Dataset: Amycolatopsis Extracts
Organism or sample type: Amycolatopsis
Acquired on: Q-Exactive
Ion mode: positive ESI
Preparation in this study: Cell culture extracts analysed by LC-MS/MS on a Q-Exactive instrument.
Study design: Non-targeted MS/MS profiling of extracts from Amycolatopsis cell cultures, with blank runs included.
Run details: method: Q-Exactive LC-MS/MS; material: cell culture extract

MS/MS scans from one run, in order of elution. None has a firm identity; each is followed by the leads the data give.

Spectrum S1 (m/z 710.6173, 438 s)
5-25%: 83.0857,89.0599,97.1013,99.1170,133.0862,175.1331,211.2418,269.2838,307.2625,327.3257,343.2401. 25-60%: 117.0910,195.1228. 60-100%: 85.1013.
Fragments with one fitting formula: 99.1170 C7H15+, 97.1013 C7H13+, 89.0599 C4H9O2+, 85.1013 C6H13+, 83.0857 C6H11+.

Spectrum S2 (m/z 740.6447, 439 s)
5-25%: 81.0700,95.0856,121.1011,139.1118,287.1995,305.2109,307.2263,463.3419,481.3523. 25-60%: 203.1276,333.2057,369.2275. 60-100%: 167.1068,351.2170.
Fragments with one fitting formula: 121.1011 C9H13+, 95.0856 C7H11+, 81.0700 C6H9+. Ranked ion formulas (unconfirmed): C44H86NO7+, score 0.23.

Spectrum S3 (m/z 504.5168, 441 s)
5-25%: 75.0444,81.0702 [C6H9+],83.0857 [C6H11+],85.1012 [C6H13+],89.0599,95.0856 [C7H11+],97.1012 [C7H13+],109.1011 [C8H13+],123.1166 [C9H15+],151.0966,167.0914,256.2632 [C16H34NO+]. 60-100%: 266.2842 [C18H36N+],504.5137 [C34H66NO+ precursor].
Tentatively N-[(9Z,12Z)-octadeca-9,12-dienyl]hexadecanamide, CCCCCC=CCC=CCCCCCCCCNC(=O)CCCCCCCCCCCCCCC or a related isomer (C34H65NO, [M+H]+). Confidence 0.59.
Possible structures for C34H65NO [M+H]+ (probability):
  59% N-[(9Z,12Z)-octadeca-9,12-dienyl]hexadecanamide, CCCCCC=CCC=CCCCCCCCCNC(=O)CCCCCCCCCCCCCCC
  41% something else

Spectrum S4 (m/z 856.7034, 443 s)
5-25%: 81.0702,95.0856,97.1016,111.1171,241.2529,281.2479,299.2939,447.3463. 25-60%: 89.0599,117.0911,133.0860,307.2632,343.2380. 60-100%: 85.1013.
Fragments with one fitting formula: 111.1171 C8H15+, 97.1016 C7H13+, 95.0856 C7H11+, 89.0599 C4H9O2+, 85.1013 C6H13+, 81.0702 C6H9+.

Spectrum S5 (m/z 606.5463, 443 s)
5-25%: 83.0858 [C6H11+],95.0856 [C7H11+],101.0962 [C6H13O+],107.0855 [C8H11+],109.1013 [C8H13+],121.1013 [C9H13+],123.1168 [C9H15+],135.1169 [C10H15+],137.1327 [C10H17+],149.1328 [C11H17+]. 25-60%: 81.0701 [C6H9+],89.0598,107.0704 [C4H11O3+]. 60-100%: 163.1331 [C8H19O3+].
Ion formula probably C38H72NO4+. Confidence 0.61.

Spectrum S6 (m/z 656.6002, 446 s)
25-60%: 93.0699 [C7H9+],107.0856 [C8H11+],119.0857 [C9H11+],121.1013 [C9H13+],123.1169 [C9H15+],133.1013 [C10H13+],135.1168 [C10H15+],147.1170 [C11H15+],149.1326 [C11H17+],161.1328 [C12H17+],163.1483 [C12H19+]. 60-100%: 81.0701 [C6H9+],95.0856 [C7H11+],109.1012 [C8H13+].
C43H78NO3+; most likely C43H74O3 as [M+NH4]+. No structure assigned. Confidence 0.81.

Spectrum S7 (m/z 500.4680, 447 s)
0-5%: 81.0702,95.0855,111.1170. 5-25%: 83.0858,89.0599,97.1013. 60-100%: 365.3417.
Ion formula probably C30H62NO4+. Some main peaks are unassigned, so the spectrum may be mixed.

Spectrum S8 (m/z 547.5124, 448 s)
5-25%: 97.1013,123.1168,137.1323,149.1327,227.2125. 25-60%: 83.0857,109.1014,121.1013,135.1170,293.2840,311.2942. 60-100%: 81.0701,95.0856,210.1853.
Fragments with one fitting formula: 149.1327 C11H17+, 137.1323 C10H17+, 135.1170 C10H15+, 123.1168 C9H15+, 121.1013 C9H13+, 109.1014 C8H13+, 97.1013 C7H13+, 95.0856 C7H11+, 83.0857 C6H11+, 81.0701 C6H9+.

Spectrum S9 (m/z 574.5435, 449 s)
0-5%: 199.1687 [C12H23O2+]. 5-25%: 255.2321 [C16H31O2+],269.2473 [C17H33O2+]. 60-100%: 283.2629 [C18H35O2+].
C34H72NO5+; most likely C34H68O5 as [M+NH4]+. No structure assigned. Likely class: Fatty Acyls. Confidence 0.75.
Possible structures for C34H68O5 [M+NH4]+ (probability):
  22% 2-[2-(2-tetradecoxyethoxy)ethoxy]ethyl tetradecanoate, CCCCCCCCCCCCCCOCCOCCOCCOC(=O)CCCCCCCCCCCCC
  13% 2-[2-(2-dodecoxyethoxy)ethoxy]ethyl hexadecanoate, CCCCCCCCCCCCCCCC(=O)OCCOCCOCCOCCCCCCCCCCCC
  9% CCCCCCCCCCCCCCCCCCCCCCCCCCCC(=O)OCCOCCOCCO (in silico)
  56% something else

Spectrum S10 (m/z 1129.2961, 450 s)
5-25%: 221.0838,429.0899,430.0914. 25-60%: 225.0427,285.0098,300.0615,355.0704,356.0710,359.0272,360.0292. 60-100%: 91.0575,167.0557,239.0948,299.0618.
Likely siloxane background ion. Confidence 0.95.

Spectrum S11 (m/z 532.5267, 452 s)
0-5%: 255.2324 [C16H31O2+]. 5-25%: 85.1014 [C6H13+],133.0861,199.1689 [C12H23O2+],241.2164 [C15H29O2+],269.2460 [C17H33O2+]. 25-60%: 89.0598. 60-100%: 151.0966 [C6H15O4+],227.2008 [C14H27O2+].
C32H70NO4+; most likely C32H66O4 as [M+NH4]+. No structure assigned. Likely class: Organooxygen compounds. Confidence 0.79.
Possible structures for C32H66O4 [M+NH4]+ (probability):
  51% 2-[2-(2-hexacosoxyethoxy)ethoxy]ethanol, CCCCCCCCCCCCCCCCCCCCCCCCCCOCCOCCOCCO
  6% 1-[2-[2-(2-tridecoxyethoxy)ethoxy]ethoxy]tridecane, CCCCCCCCCCCCCOCCOCCOCCOCCCCCCCCCCCCC
  43% something else

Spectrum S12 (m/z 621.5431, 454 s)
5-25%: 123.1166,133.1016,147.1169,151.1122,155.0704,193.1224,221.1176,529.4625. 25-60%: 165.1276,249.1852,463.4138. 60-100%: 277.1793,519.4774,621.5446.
Fragments with one fitting formula: 147.1169 C11H15+, 133.1016 C10H13+, 123.1166 C9H15+. Ranked ion formulas (unconfirmed): C39H73O5+, score 0.46.

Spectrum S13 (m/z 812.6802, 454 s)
5-25%: 81.0701 [C6H9+],83.0856 [C6H11+],97.1012 [C7H13+],99.1167 [C7H15+],111.1167 [C8H15+],113.1322 [C8H17+],197.2261 [C14H29+],255.2679 [C17H35O+],313.3092 [C20H41O2+],447.3455,521.4580,551.5024. 25-60%: 117.0909 [C6H13O2+]. 60-100%: 85.1014 [C6H13+].
Ion formula probably C44H94NO11+. Confidence 0.70.
Possible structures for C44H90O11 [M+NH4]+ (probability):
  15% CCCCCCCCCCCCCCOCC(C)OCC(C)OCC(C)OCC(C)OCC(C)OCC(C)OCC(C)OCC(C)OCC(C)OCC(C)O (in silico)
  85% something else

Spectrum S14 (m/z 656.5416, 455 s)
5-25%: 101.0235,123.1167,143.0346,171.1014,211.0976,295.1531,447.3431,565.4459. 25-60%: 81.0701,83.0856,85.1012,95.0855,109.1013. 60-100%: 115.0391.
Fragments with one fitting formula: 123.1167 C9H15+, 115.0391 C5H7O3+, 109.1013 C8H13+, 101.0235 C4H5O3+, 95.0855 C7H11+, 85.1012 C6H13+, 83.0856 C6H11+, 81.0701 C6H9+.

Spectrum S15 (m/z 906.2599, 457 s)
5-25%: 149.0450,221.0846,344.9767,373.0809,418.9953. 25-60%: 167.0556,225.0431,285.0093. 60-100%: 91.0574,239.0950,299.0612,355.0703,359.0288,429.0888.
Likely siloxane background ion. Confidence 0.95.

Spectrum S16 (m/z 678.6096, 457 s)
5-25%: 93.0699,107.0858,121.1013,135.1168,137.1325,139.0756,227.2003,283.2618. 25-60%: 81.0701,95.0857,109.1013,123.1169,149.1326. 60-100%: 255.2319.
Fragments with one fitting formula: 149.1326 C11H17+, 137.1325 C10H17+, 135.1168 C10H15+, 123.1169 C9H15+, 121.1013 C9H13+, 109.1013 C8H13+, 107.0858 C8H11+, 95.0857 C7H11+, 93.0699 C7H9+, 81.0701 C6H9+.

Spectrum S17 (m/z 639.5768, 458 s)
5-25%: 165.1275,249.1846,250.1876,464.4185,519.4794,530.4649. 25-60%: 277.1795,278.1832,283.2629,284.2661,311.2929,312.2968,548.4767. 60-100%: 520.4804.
Ion formula probably C39H76NO5+. What was isolated is the M+1 isotope of that ion.

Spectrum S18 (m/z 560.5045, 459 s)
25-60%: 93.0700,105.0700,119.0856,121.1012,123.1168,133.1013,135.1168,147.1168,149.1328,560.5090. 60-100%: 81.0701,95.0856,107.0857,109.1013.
Ranked ion formulas (unconfirmed): C36H66NO3+, score 0.74. Under C36H66NO3+: fragments: 149.1328 C11H17+, 147.1168 C11H15+, 135.1168 C10H15+, 133.1013 C10H13+, 123.1168 C9H15+, 121.1012 C9H13+, 119.0856 C9H11+, 109.1013 C8H13+, 107.0857 C8H11+, 105.0700 C8H9+, 95.0856 C7H11+, 93.0700 C7H9+, 81.0701 C6H9+.

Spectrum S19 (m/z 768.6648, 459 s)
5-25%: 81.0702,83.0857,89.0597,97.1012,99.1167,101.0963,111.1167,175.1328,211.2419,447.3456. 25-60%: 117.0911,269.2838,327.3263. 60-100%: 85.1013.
Fragments with one fitting formula: 111.1167 C8H15+, 99.1167 C7H15+, 97.1012 C7H13+, 89.0597 C4H9O2+, 85.1013 C6H13+, 83.0857 C6H11+, 81.0702 C6H9+.

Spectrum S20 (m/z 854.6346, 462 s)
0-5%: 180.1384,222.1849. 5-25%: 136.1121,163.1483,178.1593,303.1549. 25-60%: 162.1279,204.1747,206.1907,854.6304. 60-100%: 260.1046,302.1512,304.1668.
Fragments with one fitting formula: 163.1483 C12H19+, 162.1279 C11H16N+, 136.1121 C9H14N+.

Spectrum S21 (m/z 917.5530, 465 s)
5-25%: 81.0702 [C6H9+],83.0855 [C6H11+],95.0856 [C7H11+],97.1012 [C7H13+],109.1011 [C8H13+],155.0104 [C3H8O5P+],325.2725 [C20H37O3+],341.3045 [C21H41O3+]. 60-100%: 327.2892 [C20H39O3+],339.2897 [C21H39O3+].
Ion formula probably C44H87O15P2+. Confidence 0.72.

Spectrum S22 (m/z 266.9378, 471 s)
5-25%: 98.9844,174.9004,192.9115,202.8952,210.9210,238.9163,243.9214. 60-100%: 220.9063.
Likely inorganic or metal-containing ion. Confidence 0.80.

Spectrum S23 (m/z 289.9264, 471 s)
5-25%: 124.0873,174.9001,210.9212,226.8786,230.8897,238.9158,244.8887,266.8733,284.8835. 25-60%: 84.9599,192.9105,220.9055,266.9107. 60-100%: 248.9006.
Likely inorganic or metal-containing ion. Confidence 0.80.

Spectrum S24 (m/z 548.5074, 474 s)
0-5%: 320.9014. 5-25%: 89.0656,167.0702 [C9H11O3+],405.9851,419.3507 [C27H47O3+]. 60-100%: 107.0491 [C7H7O+],149.0598 [C9H9O2+].
Likely Irganox 1076, CCCCCCCCCCCCCCCCCCOC(=O)CCc1cc(C(C)(C)C)c(O)c(C(C)(C)C)c1 or a close isomer (C35H62O3, [M+NH4]+). Likely class: Fatty Acyls. Confidence 0.71.
Possible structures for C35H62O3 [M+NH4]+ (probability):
  71% Irganox 1076, CCCCCCCCCCCCCCCCCCOC(=O)CCc1cc(C(C)(C)C)c(O)c(C(C)(C)C)c1
  5% octadecyl 3-(2,3-ditert-butyl-4-hydroxyphenyl)propanoate, CCCCCCCCCCCCCCCCCCOC(=O)CCc1ccc(O)c(C(C)(C)C)c1C(C)(C)C
  24% something else

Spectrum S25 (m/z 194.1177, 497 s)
0-5%: 82.9333,107.0490 [C7H7O+ (C4H9NO lost)],141.9705,142.9784,153.0274,171.0380. 5-25%: 170.9731. 25-60%: 135.0441 [C8H7O2+ (C3H9N lost)]. 60-100%: 194.1176 [C11H16NO2+ precursor].
Composition C11H16NO2+; not identified further. This scan alone may not settle the call. Confidence 0.95.
